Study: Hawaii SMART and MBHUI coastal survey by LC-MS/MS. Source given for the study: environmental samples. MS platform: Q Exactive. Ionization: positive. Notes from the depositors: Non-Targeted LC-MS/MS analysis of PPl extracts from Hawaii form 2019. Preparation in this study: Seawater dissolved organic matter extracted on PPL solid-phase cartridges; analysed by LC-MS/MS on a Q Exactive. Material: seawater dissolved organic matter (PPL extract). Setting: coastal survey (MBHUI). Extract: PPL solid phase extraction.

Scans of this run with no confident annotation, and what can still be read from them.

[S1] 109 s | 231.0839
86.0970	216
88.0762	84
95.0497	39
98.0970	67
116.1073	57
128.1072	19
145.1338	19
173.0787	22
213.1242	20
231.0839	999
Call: By mass alone: 95.0497 C6H7O+, 88.0762 C4H10NO+.

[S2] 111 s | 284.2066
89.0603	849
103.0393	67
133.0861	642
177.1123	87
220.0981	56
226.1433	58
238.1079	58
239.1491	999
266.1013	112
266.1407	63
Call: [M+NH4]+ of C12H26O6; best candidate, uncertain: 3,6,9,12,15-Pentaoxaheptadecan-1-ol, CCOCCOCCOCCOCCOCCO. Likely class: Organooxygen compounds.
Peak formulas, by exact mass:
  89.0603 C4H9O2+
  103.0393 C4H7O3+
  133.0861 C6H13O3+
  239.1491 C10H23O6+ (loss of C2H7N)
Structure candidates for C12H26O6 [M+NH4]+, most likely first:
  3,6,9,12,15-Pentaoxaheptadecan-1-ol, CCOCCOCCOCCOCCOCCO, p=0.52
  none of these, p=0.48

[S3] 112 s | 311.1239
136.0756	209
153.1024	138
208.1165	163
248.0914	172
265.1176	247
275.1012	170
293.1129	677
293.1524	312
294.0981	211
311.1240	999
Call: Ion formula C14H19N2O6+; adduct and structure open.
Peak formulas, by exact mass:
  136.0756 C8H10NO+
  153.1024 C8H13N2O+
  248.0914 C13H14NO4+ (loss of CH5NO2)
  294.0981 C14H16NO6+ (loss of NH3)
  311.1240 C14H19N2O6+ (precursor)

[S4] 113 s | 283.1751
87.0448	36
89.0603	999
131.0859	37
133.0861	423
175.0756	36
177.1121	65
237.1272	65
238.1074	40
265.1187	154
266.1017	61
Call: [M+H]+ of C12H26O7, probably Hexaethylene glycol, OCCOCCOCCOCCOCCOCCO.
Peak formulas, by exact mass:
  89.0603 C4H9O2+ (*CCOCCO)
  133.0861 C6H13O3+ (*CCOCCOCCO)
  177.1121 C8H17O4+ (*CCOCCOCCOCCO)
Structure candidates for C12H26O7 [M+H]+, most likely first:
  Hexaethylene glycol, OCCOCCOCCOCCOCCOCCO, p=0.80
  none of these, p=0.20

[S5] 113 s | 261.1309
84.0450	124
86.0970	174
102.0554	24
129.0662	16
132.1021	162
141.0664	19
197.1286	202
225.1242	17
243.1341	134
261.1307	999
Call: By mass alone: 141.0664 C6H9N2O2+, 132.1021 C6H14NO2+, 129.0662 C5H9N2O2+, 102.0554 C4H8NO2+, 86.0970 C5H12N+, 84.0450 C4H6NO+. Often a marker: 86.0970 (leucine or isoleucine immonium), 84.0450 (glutamate or glutamine fragment); isomers are possible.

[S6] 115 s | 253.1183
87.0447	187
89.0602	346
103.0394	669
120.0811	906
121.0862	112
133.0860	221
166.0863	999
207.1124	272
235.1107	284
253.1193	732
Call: [M+H]+ of C12H16N2O4; a weak lead is Ser-phe, NC(CO)C(=O)NC(Cc1ccccc1)C(=O)O or something close to it.
Peak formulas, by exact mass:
  87.0447 C4H7O2+
  89.0602 C4H9O2+
  103.0394 C4H7O3+
  120.0811 C8H10N+
  133.0860 C6H13O3+
  166.0863 C9H12NO2+ (loss of C3H5NO2)
  207.1124 C11H15N2O2+ (loss of CH2O2)
  253.1193 C12H17N2O4+ (precursor)

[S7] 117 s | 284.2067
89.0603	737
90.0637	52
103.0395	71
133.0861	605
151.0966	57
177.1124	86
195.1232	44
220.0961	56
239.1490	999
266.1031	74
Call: [M+NH4]+ of C12H26O6; best candidate, uncertain: 3,6,9,12,15-Pentaoxaheptadecan-1-ol, CCOCCOCCOCCOCCOCCO. Likely class: Organooxygen compounds.
Peak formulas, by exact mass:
  89.0603 C4H9O2+
  103.0395 C4H7O3+
  133.0861 C6H13O3+
  151.0966 C6H15O4+
  195.1232 C8H19O5+ (loss of C4H11NO)
  239.1490 C10H23O6+ (loss of C2H7N)
Structure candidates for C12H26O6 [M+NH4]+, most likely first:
  3,6,9,12,15-Pentaoxaheptadecan-1-ol, CCOCCOCCOCCOCCOCCO, p=0.53
  none of these, p=0.47

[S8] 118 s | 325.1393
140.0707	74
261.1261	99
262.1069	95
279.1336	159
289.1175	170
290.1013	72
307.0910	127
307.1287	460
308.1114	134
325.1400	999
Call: Ion formula C15H21N2O6+; adduct and structure open.
